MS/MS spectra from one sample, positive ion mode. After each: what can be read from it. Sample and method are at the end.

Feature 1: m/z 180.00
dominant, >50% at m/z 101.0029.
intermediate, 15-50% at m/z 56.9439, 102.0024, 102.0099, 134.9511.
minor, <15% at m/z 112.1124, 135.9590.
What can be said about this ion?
Reads as inorganic or metal-containing ion. A better scan would help confirm this. It comes off at 1.4 min.

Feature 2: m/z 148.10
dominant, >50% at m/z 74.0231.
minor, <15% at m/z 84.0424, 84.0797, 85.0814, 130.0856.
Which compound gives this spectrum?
Reads as inorganic or metal-containing ion. A better scan would help confirm this. It comes off at 1.4 min.

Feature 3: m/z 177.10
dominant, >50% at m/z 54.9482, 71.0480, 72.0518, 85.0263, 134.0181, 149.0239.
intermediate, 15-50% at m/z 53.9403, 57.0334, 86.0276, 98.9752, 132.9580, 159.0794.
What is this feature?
Reads as inorganic or metal-containing ion. A better scan would help confirm this. It comes off at 1.4 min.

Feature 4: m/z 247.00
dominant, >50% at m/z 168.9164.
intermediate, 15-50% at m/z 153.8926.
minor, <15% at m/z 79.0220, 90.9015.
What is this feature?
Reads as inorganic or metal-containing ion. It comes off at 1.4 min.

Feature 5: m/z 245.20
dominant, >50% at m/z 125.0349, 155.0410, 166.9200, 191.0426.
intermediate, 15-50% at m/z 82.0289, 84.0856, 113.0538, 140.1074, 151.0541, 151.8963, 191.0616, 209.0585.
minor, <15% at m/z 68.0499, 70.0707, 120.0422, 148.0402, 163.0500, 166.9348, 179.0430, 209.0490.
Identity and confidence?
Reads as inorganic or metal-containing ion. A better scan would help confirm this. It comes off at 1.4 min.

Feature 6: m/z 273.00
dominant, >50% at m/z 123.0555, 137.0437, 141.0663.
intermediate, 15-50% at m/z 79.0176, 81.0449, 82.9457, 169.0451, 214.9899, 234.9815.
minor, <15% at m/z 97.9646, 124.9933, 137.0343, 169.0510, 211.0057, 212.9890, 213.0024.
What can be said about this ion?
Reads as inorganic or metal-containing ion. A better scan would help confirm this. It comes off at 1.4 min.

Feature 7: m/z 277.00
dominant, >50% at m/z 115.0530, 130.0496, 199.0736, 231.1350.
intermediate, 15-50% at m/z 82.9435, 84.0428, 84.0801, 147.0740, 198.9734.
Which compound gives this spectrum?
Reads as inorganic or metal-containing ion. A better scan would help confirm this. It comes off at 1.4 min.

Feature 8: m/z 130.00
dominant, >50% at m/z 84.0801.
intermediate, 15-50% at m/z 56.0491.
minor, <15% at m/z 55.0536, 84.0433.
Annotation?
Reads as inorganic or metal-containing ion. A better scan would help confirm this. It comes off at 1.4 min.

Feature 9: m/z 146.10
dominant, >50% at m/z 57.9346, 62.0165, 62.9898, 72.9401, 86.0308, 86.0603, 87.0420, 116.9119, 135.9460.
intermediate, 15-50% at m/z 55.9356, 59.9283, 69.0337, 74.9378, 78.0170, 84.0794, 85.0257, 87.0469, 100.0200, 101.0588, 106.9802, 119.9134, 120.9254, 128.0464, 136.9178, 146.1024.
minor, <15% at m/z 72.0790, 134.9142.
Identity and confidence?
Reads as inorganic or metal-containing ion. A better scan would help confirm this. It comes off at 1.4 min.

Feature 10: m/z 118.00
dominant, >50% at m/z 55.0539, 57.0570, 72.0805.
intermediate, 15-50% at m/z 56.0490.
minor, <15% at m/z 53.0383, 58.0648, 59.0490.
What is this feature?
Reads as inorganic or metal-containing ion. A better scan would help confirm this. It comes off at 1.4 min.

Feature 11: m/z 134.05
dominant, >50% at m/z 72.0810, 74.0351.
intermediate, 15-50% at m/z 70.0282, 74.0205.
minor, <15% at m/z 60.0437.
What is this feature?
Reads as inorganic or metal-containing ion. A better scan would help confirm this. It comes off at 1.4 min.

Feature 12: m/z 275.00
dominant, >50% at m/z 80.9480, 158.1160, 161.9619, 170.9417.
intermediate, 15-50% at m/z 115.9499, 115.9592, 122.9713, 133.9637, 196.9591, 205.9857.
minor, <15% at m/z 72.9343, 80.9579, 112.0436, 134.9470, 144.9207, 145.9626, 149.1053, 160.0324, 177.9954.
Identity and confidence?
Reads as inorganic or metal-containing ion. A better scan would help confirm this. It comes off at 1.4 min.

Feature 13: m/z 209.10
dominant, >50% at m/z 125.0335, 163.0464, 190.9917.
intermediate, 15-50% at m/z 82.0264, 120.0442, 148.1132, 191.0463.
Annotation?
Reads as inorganic or metal-containing ion. A better scan would help confirm this. The spectrum may be mixed. It comes off at 1.4 min.

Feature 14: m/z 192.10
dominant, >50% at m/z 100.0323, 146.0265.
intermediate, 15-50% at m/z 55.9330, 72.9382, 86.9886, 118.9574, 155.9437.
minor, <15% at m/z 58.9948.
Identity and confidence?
Reads as inorganic or metal-containing ion. A better scan would help confirm this. It comes off at 1.4 min.

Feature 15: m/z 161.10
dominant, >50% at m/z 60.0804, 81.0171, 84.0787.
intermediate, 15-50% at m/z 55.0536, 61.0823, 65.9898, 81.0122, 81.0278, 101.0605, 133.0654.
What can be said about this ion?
Reads as inorganic or metal-containing ion. A better scan would help confirm this. It comes off at 1.4 min.

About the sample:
Organism or sample type: Mus musculus
Instrument: ABI Sciex 5600 TripleTOF
Run details: treatment: none (chow diet); genotype: Ahr knockout (Ahr-/-); material: serum; chromatography: Reversed phase; ACQUITY UPLC BEH C18 (100 x 2.1mm,1.7um)
Title: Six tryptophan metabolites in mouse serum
